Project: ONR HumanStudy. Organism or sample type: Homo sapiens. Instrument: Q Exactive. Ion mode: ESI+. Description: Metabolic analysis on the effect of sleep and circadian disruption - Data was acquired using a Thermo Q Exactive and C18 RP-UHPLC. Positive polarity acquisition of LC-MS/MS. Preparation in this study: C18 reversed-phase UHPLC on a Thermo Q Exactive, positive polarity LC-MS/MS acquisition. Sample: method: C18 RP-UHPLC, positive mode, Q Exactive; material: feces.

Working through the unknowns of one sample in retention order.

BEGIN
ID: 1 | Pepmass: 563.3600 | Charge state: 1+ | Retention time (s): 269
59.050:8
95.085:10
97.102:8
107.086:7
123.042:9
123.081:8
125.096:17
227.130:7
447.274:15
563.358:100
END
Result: Best ion formula, uncertain: C30H52NaO8+. Another ion of the same compound would help confirm this. Confidence 0.57.
Peak assignments: 563.358 = precursor; 447.274 = C24H40NaO6+; 227.130 = C12H19O4+; 123.042 = C5H8NaO2+; 107.086 = C8H11+; 97.102 = C7H13+; 95.085 = C7H11+; 59.050 = C3H7O+

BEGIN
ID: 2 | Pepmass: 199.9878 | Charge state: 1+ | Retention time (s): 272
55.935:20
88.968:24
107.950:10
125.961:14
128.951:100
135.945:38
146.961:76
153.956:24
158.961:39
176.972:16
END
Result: Likely inorganic or metal-containing ion. Confidence 0.80.

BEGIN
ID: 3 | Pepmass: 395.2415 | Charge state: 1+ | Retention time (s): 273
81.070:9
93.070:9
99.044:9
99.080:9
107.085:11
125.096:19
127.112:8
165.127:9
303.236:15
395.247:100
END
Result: No formula scored well. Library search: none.

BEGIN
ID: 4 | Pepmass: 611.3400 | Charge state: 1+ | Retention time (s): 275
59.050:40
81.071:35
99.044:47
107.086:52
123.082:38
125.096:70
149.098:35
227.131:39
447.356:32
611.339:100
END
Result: By mass alone: 107.086 C8H11+, 81.071 C6H9+, 59.050 C3H7O+. No formula scored well. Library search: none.

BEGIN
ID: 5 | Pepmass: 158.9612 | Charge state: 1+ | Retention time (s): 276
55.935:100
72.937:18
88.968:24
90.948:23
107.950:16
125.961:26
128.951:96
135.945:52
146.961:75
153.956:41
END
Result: Likely inorganic or metal-containing ion. Confidence 0.80.

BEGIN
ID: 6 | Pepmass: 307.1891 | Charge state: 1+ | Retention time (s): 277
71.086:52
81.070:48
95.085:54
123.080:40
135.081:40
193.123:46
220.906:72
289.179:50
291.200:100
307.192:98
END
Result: Best ion formula, uncertain: C18H27O4+. Confidence 0.57.
Peak assignments: 307.192 = precursor; 289.179 = C18H25O3+; 193.123 = C12H17O2+; 135.081 = C9H11O+; 95.085 = C7H11+; 81.070 = C6H9+; 71.086 = C5H11+

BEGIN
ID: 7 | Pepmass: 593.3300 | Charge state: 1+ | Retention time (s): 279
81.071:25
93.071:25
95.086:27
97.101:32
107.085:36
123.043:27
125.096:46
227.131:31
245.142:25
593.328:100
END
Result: Best ion formula, uncertain: C33H45N4O6+. This scan alone may not settle the call. Confidence 0.60.
Peak assignments: 593.328 = precursor; 123.043 = C7H7O2+; 107.085 = C8H11+; 97.101 = C7H13+; 95.086 = C7H11+; 93.071 = C7H9+; 81.071 = C6H9+
Chance of each structure for C33H44N4O6 [M+H]+: Urobilinogen, CCC1=C(C)C(Cc2[nH]c(Cc3[nH]c(CC4NC(=O)C(C)=C4CC)c(C)c3CCC(=O)O)c(CCC(=O)O)c2C)NC1=O, p=0.25; other, p=0.75

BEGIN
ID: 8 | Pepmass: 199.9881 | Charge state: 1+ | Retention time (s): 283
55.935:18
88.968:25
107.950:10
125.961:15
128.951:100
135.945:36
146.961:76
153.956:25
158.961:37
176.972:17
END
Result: Likely inorganic or metal-containing ion. Confidence 0.80.
